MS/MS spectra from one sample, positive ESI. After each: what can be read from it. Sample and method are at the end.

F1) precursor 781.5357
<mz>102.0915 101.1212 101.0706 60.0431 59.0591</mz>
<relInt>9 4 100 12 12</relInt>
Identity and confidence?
Fragments with one fitting formula: 101.0706 C4H9N2O+, 60.0431 C2H6NO+, 59.0591 C2H7N2+. No formula scored well. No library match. RT = 7.1 min

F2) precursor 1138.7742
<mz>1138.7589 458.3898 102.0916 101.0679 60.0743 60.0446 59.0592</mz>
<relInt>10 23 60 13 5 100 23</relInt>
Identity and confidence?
Fragments with one fitting formula: 102.0916 C5H12NO+, 60.0446 C2H6NO+, 59.0592 C2H7N2+. No formula scored well. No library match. RT = 7.1 min

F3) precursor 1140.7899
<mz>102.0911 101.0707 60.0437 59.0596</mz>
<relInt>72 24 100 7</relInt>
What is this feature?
Fragments with one fitting formula: 101.0707 C4H9N2O+, 60.0437 C2H6NO+, 59.0596 C2H7N2+. No formula scored well. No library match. RT = 7.1 min

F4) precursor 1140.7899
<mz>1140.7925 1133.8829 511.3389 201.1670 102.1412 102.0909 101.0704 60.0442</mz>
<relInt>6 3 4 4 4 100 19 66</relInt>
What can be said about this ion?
Fragments with one fitting formula: 101.0704 C4H9N2O+, 60.0442 C2H6NO+. No formula scored well. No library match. RT = 7.1 min

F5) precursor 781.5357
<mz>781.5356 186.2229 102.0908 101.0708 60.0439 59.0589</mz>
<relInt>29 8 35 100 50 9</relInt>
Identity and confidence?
Fragments with one fitting formula: 101.0708 C4H9N2O+, 60.0439 C2H6NO+. No formula scored well. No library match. RT = 7.1 min

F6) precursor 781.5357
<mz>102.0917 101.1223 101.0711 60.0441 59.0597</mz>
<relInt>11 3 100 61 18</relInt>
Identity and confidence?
Fragments with one fitting formula: 102.0917 C5H12NO+, 101.0711 C4H9N2O+, 60.0441 C2H6NO+, 59.0597 C2H7N2+. No formula scored well. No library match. RT = 7.1 min

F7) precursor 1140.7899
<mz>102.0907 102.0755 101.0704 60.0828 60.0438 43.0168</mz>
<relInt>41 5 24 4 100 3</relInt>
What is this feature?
Fragments with one fitting formula: 101.0704 C4H9N2O+, 60.0438 C2H6NO+. No formula scored well. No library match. RT = 7.1 min

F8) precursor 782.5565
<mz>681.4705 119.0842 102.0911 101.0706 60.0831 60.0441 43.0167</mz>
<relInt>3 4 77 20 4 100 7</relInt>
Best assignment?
Fragments with one fitting formula: 101.0706 C4H9N2O+, 60.0441 C2H6NO+, 43.0167 C2H3O+. No formula scored well. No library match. RT = 7.2 min

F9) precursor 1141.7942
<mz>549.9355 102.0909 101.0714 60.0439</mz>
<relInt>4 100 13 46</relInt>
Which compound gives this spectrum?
Fragments with one fitting formula: 101.0714 C4H9N2O+, 60.0439 C2H6NO+. No formula scored well. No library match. RT = 7.1 min

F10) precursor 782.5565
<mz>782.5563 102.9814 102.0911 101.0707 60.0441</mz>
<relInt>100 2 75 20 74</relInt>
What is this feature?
Fragments with one fitting formula: 101.0707 C4H9N2O+, 60.0441 C2H6NO+. No formula scored well. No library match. RT = 7.2 min

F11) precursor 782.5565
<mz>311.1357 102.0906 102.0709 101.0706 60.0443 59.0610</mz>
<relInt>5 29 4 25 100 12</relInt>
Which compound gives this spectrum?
Fragments with one fitting formula: 101.0706 C4H9N2O+, 60.0443 C2H6NO+, 59.0610 C2H7N2+. No formula scored well. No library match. RT = 7.1 min

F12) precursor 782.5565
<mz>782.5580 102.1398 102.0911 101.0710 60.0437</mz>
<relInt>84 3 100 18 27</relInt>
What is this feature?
Fragments with one fitting formula: 101.0710 C4H9N2O+, 60.0437 C2H6NO+. No formula scored well. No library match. RT = 7.1 min

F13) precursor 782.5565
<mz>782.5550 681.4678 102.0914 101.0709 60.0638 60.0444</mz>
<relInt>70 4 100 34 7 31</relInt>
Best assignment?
Fragments with one fitting formula: 101.0709 C4H9N2O+, 60.0444 C2H6NO+. No formula scored well. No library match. RT = 7.1 min

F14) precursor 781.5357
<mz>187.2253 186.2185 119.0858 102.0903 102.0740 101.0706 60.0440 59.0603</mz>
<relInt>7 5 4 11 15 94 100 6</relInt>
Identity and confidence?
Fragments with one fitting formula: 101.0706 C4H9N2O+, 60.0440 C2H6NO+, 59.0603 C2H7N2+. No formula scored well. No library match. RT = 7.1 min

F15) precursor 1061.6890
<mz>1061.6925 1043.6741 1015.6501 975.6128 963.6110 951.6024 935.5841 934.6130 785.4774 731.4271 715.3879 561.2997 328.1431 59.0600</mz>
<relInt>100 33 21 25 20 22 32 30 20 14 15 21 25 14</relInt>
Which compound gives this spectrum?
Neutral losses: H2O to 1043.6741, C2H6O to 1015.6501. Fragments with one fitting formula: 59.0600 C2H7N2+. No formula scored well. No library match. RT = 7.1 min

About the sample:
Sample origin: Thapsia garganica
Preparation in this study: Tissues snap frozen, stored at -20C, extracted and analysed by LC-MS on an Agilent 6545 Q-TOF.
Data set: Thapsia Chemical Defense
